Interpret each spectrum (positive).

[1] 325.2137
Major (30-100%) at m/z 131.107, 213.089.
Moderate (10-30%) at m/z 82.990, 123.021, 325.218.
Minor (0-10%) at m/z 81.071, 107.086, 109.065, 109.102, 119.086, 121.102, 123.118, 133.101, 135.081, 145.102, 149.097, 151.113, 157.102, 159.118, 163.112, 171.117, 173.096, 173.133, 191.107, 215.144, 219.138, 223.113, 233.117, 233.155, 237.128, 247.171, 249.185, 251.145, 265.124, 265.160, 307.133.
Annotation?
Ion formula probably C15H34O5P+. It comes off at 346 s.
Annotated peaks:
- 81.071: C6H9+
- 82.990: H4O3P+
- 107.086: C8H11+
- 109.065: C7H9O+
- 109.102: C8H13+
- 119.086: C9H11+
- 121.102: C9H13+
- 123.021: C3H8O3P+
- 123.118: C9H15+
- 131.107: C7H15O2+ loss of C8H19O3P
- 133.101: C10H13+ loss of C5H21O5P
- 135.081: C9H11O+ loss of C6H23O4P
- 145.102: C11H13+ loss of C4H21O5P
- 149.097: C10H13O+ loss of C5H21O4P
- 151.113: C10H15O+ loss of C5H19O4P
- 157.102: C12H13+ loss of C3H21O5P
- 159.118: C12H15+ loss of C3H19O5P
- 163.112: C11H15O+ loss of C4H19O4P
- 171.117: C13H15+ loss of C2H19O5P
- 173.133: C13H17+ loss of C2H17O5P
- 213.089: C7H18O5P+ loss of C8H16
- 325.218: precursor

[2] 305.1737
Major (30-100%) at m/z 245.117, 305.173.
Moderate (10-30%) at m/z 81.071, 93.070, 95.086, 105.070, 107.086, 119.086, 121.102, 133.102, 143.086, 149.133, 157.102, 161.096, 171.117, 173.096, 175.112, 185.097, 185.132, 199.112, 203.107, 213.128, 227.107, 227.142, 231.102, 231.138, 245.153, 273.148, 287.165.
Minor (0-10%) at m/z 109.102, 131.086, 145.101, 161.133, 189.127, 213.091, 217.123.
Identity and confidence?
Precursor loses H2O to 287.165, CH4O to 273.148, C2H4O2 to 245.153. Small ions: 171.117 C13H15+, 161.133 C12H17+, 157.102 C12H13+, 149.133 C11H17+, 145.101 C11H13+, 143.086 C11H11+, 133.102 C10H13+, 131.086 C10H11+, 121.102 C9H13+, 119.086 C9H11+, 109.102 C8H13+, 107.086 C8H11+, 105.070 C8H9+, 95.086 C7H11+, 93.070 C7H9+, 81.071 C6H9+. It comes off at 327 s.

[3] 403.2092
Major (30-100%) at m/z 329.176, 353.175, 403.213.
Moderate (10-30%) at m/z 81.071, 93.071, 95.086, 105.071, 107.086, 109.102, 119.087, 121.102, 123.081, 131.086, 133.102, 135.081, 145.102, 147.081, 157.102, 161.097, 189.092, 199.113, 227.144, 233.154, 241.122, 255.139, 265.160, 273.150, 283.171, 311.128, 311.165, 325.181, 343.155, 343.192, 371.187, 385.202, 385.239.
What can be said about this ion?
Ion formula probably C23H31O6+. A better scan would help confirm this. It comes off at 316 s.
Annotated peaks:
- 81.071: C6H9+
- 93.071: C7H9+
- 95.086: C7H11+
- 105.071: C8H9+
- 107.086: C8H11+
- 109.102: C8H13+
- 119.087: C9H11+
- 121.102: C9H13+
- 123.081: C8H11O+
- 131.086: C10H11+
- 133.102: C10H13+
- 135.081: C9H11O+
- 145.102: C11H13+
- 147.081: C10H11O+
- 157.102: C12H13+
- 161.097: C11H13O+
- 189.092: C12H13O2+
- 199.113: C14H15O+
- 227.144: C16H19O+ loss of C7H12O5
- 233.154: C15H21O2+ loss of C8H10O4
- 241.122: C16H17O2+ loss of C7H14O4
- 255.139: C17H19O2+ loss of C6H12O4
- 265.160: C19H21O+ loss of C4H10O5
- 273.150: C17H21O3+ loss of C6H10O3
- 283.171: C19H23O2+ loss of C4H8O4
- 311.165: C20H23O3+ loss of C3H8O3
- 325.181: C21H25O3+ loss of C2H6O3
- 329.176: C20H25O4+ loss of C3H6O2
- 343.155: C20H23O5+ loss of C3H8O
- 343.192: C21H27O4+ loss of C2H4O2
- 353.175: C22H25O4+ loss of CH6O2
- 371.187: C22H27O5+ loss of CH4O
- 385.202: C23H29O5+ loss of H2O
- 403.213: precursor

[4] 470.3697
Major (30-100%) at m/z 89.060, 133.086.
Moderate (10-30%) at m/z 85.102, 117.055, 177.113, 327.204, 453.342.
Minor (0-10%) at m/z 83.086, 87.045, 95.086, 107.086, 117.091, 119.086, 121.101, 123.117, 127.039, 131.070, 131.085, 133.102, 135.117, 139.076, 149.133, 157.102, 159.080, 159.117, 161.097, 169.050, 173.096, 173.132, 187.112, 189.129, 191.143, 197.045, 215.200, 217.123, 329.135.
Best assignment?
[M+NH4]+ of C23H48O8; a weak lead is CCCCCCCCCOCCOCCOCCOCCOCCOCCOCCO or something close to it. It comes off at 338 s.
Annotated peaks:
- 83.086: C6H11+
- 85.102: C6H13+
- 87.045: C4H7O2+
- 89.060: C4H9O2+
- 95.086: C7H11+
- 107.086: C8H11+
- 117.055: C5H9O3+
- 117.091: C6H13O2+
- 119.086: C9H11+
- 121.101: C9H13+
- 123.117: C9H15+
- 127.039: C6H7O3+
- 131.070: C6H11O3+
- 131.085: C10H11+
- 133.086: C6H13O3+
- 133.102: C10H13+
- 135.117: C10H15+
- 139.076: C8H11O2+
- 149.133: C11H17+
- 157.102: C12H13+
- 159.080: C11H11O+
- 159.117: C12H15+
- 161.097: C11H13O+
- 169.050: C8H9O4+
- 173.096: C12H13O+
- 173.132: C13H17+
- 177.113: C8H17O4+
- 187.112: C13H15O+
- 189.129: C13H17O+
- 215.200: C13H27O2+
- 217.123: C14H17O2+
- 327.204: C14H31O8+ loss of C9H21N
- 453.342: C23H49O8+ loss of NH3
Ranked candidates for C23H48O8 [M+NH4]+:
- CCCCCCCCCOCCOCCOCCOCCOCCOCCOCCO: 0.27
- none of these: 0.73

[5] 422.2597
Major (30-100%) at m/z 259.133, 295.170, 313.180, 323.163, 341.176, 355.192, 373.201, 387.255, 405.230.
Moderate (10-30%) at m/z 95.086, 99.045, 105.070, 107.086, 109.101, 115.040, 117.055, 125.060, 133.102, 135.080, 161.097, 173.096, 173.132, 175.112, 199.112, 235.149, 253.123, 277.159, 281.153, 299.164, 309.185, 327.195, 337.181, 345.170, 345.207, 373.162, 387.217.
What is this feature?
Small ions: 173.132 C13H17+, 133.102 C10H13+, 117.055 C5H9O3+, 115.040 C5H7O3+, 109.101 C8H13+, 107.086 C8H11+, 105.070 C8H9+, 99.045 C5H7O2+, 95.086 C7H11+. It comes off at 324 s.

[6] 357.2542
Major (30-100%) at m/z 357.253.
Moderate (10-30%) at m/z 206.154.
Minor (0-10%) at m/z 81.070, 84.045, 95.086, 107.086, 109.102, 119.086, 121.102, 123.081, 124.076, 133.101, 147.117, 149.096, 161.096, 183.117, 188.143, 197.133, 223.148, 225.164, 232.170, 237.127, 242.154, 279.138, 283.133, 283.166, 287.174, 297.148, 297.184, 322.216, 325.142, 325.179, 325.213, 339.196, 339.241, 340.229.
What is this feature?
Precursor loses NH3 to 340.229. Small ions: 147.117 C11H15+, 133.101 C10H13+, 121.102 C9H13+, 119.086 C9H11+, 109.102 C8H13+, 107.086 C8H11+, 95.086 C7H11+, 84.045 C4H6NO+, 81.070 C6H9+. It comes off at 334 s.

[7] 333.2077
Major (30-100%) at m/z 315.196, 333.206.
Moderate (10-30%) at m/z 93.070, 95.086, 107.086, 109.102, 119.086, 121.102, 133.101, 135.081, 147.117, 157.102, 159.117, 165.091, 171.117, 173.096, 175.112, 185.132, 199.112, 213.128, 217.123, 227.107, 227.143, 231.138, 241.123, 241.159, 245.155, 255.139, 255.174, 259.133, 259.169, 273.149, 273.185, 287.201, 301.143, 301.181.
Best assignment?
Ion formula probably C20H29O4+. It comes off at 334 s.
Annotated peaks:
- 93.070: C7H9+
- 95.086: C7H11+
- 107.086: C8H11+
- 109.102: C8H13+
- 119.086: C9H11+
- 121.102: C9H13+
- 133.101: C10H13+
- 135.081: C9H11O+ loss of C11H18O3
- 147.117: C11H15+ loss of C9H14O4
- 157.102: C12H13+ loss of C8H16O4
- 159.117: C12H15+ loss of C8H14O4
- 165.091: C10H13O2+ loss of C10H16O2
- 171.117: C13H15+ loss of C7H14O4
- 173.096: C12H13O+ loss of C8H16O3
- 175.112: C12H15O+ loss of C8H14O3
- 185.132: C14H17+ loss of C6H12O4
- 199.112: C14H15O+ loss of C6H14O3
- 213.128: C15H17O+ loss of C5H12O3
- 217.123: C14H17O2+ loss of C6H12O2
- 227.143: C16H19O+ loss of C4H10O3
- 231.138: C15H19O2+ loss of C5H10O2
- 241.159: C17H21O+ loss of C3H8O3
- 245.155: C16H21O2+ loss of C4H8O2
- 255.139: C17H19O2+ loss of C3H10O2
- 255.174: C18H23O+ loss of C2H6O3
- 259.133: C16H19O3+ loss of C4H10O
- 259.169: C17H23O2+ loss of C3H6O2
- 273.149: C17H21O3+ loss of C3H8O
- 273.185: C18H25O2+ loss of C2H4O2
- 287.201: C19H27O2+ loss of CH2O2
- 301.181: C19H25O3+ loss of CH4O
- 315.196: C20H27O3+ loss of H2O
- 333.206: precursor

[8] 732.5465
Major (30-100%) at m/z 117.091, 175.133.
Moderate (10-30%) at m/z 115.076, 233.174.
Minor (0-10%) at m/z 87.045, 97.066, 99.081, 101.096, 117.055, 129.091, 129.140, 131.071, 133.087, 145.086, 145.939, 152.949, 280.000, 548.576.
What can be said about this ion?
[M+NH4]+ of C36H74O13, probably PPG (12), CC(O)COC(C)COC(C)COC(C)COC(C)COC(C)COC(C)COC(C)COC(C)COC(C)COC(C)COC(C)CO. Likely class: Organooxygen compounds. It comes off at 329 s.
Annotated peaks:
- 99.081: C6H11O+
- 115.076: C6H11O2+
- 117.091: C6H13O2+
- 131.071: C6H11O3+
- 175.133: C9H19O3+
- 233.174: C12H25O4+
Ranked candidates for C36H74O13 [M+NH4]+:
- PPG (12), CC(O)COC(C)COC(C)COC(C)COC(C)COC(C)COC(C)COC(C)COC(C)COC(C)COC(C)COC(C)CO: 0.77
- none of these: 0.23

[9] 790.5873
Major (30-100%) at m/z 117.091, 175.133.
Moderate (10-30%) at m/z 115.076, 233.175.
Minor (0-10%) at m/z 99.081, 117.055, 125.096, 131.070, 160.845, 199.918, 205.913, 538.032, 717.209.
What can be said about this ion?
[M+NH4]+ of C39H80O14, probably CC(O)COC(C)COC(C)COC(C)COC(C)COC(C)COC(C)COC(C)COC(C)COC(C)COC(C)COC(C)COC(C)CO. Likely class: Organooxygen compounds. It comes off at 346 s.
Annotated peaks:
- 99.081: C6H11O+
- 115.076: C6H11O2+
- 117.055: C5H9O3+
- 117.091: C6H13O2+
- 131.070: C6H11O3+
- 175.133: C9H19O3+
- 233.175: C12H25O4+
Ranked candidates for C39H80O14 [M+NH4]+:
- CC(O)COC(C)COC(C)COC(C)COC(C)COC(C)COC(C)COC(C)COC(C)COC(C)COC(C)COC(C)COC(C)CO: 0.74
- none of these: 0.26

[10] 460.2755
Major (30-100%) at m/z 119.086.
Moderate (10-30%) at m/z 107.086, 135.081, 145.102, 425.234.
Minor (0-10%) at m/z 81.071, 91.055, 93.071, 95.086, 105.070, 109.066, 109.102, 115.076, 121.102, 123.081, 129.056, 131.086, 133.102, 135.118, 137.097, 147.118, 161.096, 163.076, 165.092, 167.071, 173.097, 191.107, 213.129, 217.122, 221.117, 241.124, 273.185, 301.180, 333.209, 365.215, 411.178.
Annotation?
Small ions: 147.118 C11H15+, 145.102 C11H13+, 137.097 C9H13O+, 135.118 C10H15+, 133.102 C10H13+, 131.086 C10H11+, 129.056 C6H9O3+, 123.081 C8H11O+, 121.102 C9H13+, 119.086 C9H11+, 115.076 C6H11O2+, 109.102 C8H13+, 109.066 C7H9O+, 107.086 C8H11+, 105.070 C8H9+, 95.086 C7H11+, 93.071 C7H9+, 91.055 C7H7+, 81.071 C6H9+. It comes off at 320 s.

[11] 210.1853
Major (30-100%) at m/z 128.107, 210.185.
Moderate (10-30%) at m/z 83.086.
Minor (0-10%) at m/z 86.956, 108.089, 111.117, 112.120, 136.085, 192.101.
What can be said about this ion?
C13H24NO+; most likely C13H23NO as [M+H]+. No structure assigned. It comes off at 332 s.
Annotated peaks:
- 83.086: C6H11+ loss of C7H13NO
- 111.117: C8H15+ loss of C5H9NO
- 128.107: C7H14NO+ loss of C6H10
- 210.185: precursor

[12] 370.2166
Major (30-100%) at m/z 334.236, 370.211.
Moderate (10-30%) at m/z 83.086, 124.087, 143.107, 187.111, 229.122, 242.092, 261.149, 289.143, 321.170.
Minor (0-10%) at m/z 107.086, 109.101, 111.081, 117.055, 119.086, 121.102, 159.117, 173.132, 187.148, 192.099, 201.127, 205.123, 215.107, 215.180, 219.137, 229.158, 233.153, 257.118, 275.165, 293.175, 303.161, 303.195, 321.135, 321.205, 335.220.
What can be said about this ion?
Small ions: 173.132 C13H17+, 159.117 C12H15+, 124.087 C6H10N3+, 121.102 C9H13+, 119.086 C9H11+, 117.055 C5H9O3+, 109.101 C8H13+, 107.086 C8H11+, 83.086 C6H11+. It comes off at 342 s.

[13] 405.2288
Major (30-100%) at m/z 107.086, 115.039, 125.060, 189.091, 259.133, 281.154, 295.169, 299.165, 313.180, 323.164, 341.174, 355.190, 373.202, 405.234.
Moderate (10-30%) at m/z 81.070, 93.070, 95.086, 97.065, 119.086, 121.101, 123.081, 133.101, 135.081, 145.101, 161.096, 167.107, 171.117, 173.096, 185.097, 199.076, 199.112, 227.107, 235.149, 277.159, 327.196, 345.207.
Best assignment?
Candidate ion formulas, none certain: C23H33O6+ (score 0.28, explains 91%). Small ions: 171.117 C13H15+, 145.101 C11H13+, 133.101 C10H13+, 121.101 C9H13+, 119.086 C9H11+, 115.039 C5H7O3+, 107.086 C8H11+, 97.065 C6H9O+, 95.086 C7H11+, 93.070 C7H9+, 81.070 C6H9+. It comes off at 323 s.

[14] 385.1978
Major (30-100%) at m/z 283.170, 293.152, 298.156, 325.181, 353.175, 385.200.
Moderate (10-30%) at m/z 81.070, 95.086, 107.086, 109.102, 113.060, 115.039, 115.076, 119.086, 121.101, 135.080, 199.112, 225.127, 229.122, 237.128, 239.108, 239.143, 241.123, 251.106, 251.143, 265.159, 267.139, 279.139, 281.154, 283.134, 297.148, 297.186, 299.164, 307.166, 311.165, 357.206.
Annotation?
Ion formula probably C21H30NaO5+. A better scan would help confirm this. It comes off at 334 s.
Annotated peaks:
- 81.070: C6H9+
- 95.086: C7H11+
- 107.086: C8H11+
- 109.102: C8H13+
- 113.060: C6H9O2+
- 115.039: C5H7O3+
- 115.076: C6H11O2+
- 119.086: C9H11+
- 121.101: C9H13+
- 135.080: C9H11O+
- 199.112: C14H15O+ loss of C7H15NaO4
- 225.127: C16H17O+ loss of C5H13NaO4
- 229.122: C15H17O2+ loss of C6H13NaO3
- 239.143: C17H19O+ loss of C4H11NaO4
- 241.123: C16H17O2+ loss of C5H13NaO3
- 251.106: C15H16NaO2+ loss of C6H14O3
- 251.143: C18H19O+ loss of C3H11NaO4
- 265.159: C19H21O+ loss of C2H9NaO4
- 267.139: C18H19O2+ loss of C3H11NaO3
- 279.139: C19H19O2+ loss of C2H11NaO3
- 281.154: C19H21O2+ loss of C2H9NaO3
- 283.134: C18H19O3+ loss of C3H11NaO2
- 283.170: C19H23O2+ loss of C2H7NaO3
- 293.152: C18H22NaO2+ loss of C3H8O3
- 297.186: C20H25O2+ loss of CH5NaO3
- 311.165: C20H23O3+ loss of CH7NaO2
- 325.181: C21H25O3+ loss of H5NaO2
- 353.175: C20H26NaO4+ loss of CH4O
- 357.206: C20H30NaO4+ loss of CO
- 385.200: precursor

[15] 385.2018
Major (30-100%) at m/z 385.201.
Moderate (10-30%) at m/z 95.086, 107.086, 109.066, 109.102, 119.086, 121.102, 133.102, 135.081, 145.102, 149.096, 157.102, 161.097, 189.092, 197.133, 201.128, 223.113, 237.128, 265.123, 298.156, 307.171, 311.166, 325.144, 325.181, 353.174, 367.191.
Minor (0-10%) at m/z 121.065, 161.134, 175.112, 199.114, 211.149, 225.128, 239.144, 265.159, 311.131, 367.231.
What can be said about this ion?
Ion formula probably C23H29O5+. It comes off at 336 s.
Annotated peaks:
- 95.086: C7H11+
- 107.086: C8H11+
- 109.066: C7H9O+
- 109.102: C8H13+
- 119.086: C9H11+
- 121.065: C8H9O+
- 121.102: C9H13+
- 133.102: C10H13+
- 135.081: C9H11O+
- 145.102: C11H13+
- 149.096: C10H13O+
- 157.102: C12H13+
- 161.097: C11H13O+
- 161.134: C12H17+
- 175.112: C12H15O+
- 189.092: C12H13O2+ loss of C11H16O3
- 197.133: C15H17+ loss of C8H12O5
- 201.128: C14H17O+ loss of C9H12O4
- 211.149: C16H19+ loss of C7H10O5
- 223.113: C16H15O+ loss of C7H14O4
- 225.128: C16H17O+ loss of C7H12O4
- 237.128: C17H17O+ loss of C6H12O4
- 239.144: C17H19O+ loss of C6H10O4
- 265.123: C18H17O2+ loss of C5H12O3
- 265.159: C19H21O+ loss of C4H8O4
- 298.156: C19H22O3+•
- 307.171: C21H23O2+ loss of C2H6O3
- 311.166: C20H23O3+ loss of C3H6O2
- 325.144: C20H21O4+ loss of C3H8O
- 325.181: C21H25O3+ loss of C2H4O2
- 367.191: C23H27O4+ loss of H2O
- 385.201: precursor

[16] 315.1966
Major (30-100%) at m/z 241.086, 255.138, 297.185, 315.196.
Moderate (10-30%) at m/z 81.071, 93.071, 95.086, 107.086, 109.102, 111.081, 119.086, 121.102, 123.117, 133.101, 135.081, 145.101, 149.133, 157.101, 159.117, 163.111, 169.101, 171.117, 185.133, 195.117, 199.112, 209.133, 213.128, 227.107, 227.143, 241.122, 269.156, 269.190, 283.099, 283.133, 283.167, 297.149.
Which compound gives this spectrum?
Ion formula probably C20H27O3+. It comes off at 332 s.
Annotated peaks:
- 81.071: C6H9+
- 93.071: C7H9+
- 95.086: C7H11+
- 107.086: C8H11+
- 109.102: C8H13+
- 111.081: C7H11O+
- 119.086: C9H11+ loss of C11H16O3
- 121.102: C9H13+ loss of C11H14O3
- 123.117: C9H15+ loss of C11H12O3
- 133.101: C10H13+ loss of C10H14O3
- 135.081: C9H11O+ loss of C11H16O2
- 145.101: C11H13+ loss of C9H14O3
- 149.133: C11H17+ loss of C9H10O3
- 157.101: C12H13+ loss of C8H14O3
- 159.117: C12H15+ loss of C8H12O3
- 163.111: C11H15O+ loss of C9H12O2
- 169.101: C13H13+ loss of C7H14O3
- 171.117: C13H15+ loss of C7H12O3
- 185.133: C14H17+ loss of C6H10O3
- 195.117: C15H15+ loss of C5H12O3
- 199.112: C14H15O+ loss of C6H12O2
- 209.133: C16H17+ loss of C4H10O3
- 213.128: C15H17O+ loss of C5H10O2
- 227.107: C15H15O2+ loss of C5H12O
- 227.143: C16H19O+ loss of C4H8O2
- 241.122: C16H17O2+ loss of C4H10O
- 255.138: C17H19O2+ loss of C3H8O
- 269.156: C18H21O2+ loss of C2H6O
- 269.190: C19H25O+ loss of CH2O2
- 297.185: C20H25O2+ loss of H2O
- 315.196: precursor

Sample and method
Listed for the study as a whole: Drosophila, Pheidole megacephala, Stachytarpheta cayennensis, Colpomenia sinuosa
Mass spectrometer: Q Exactive
Method: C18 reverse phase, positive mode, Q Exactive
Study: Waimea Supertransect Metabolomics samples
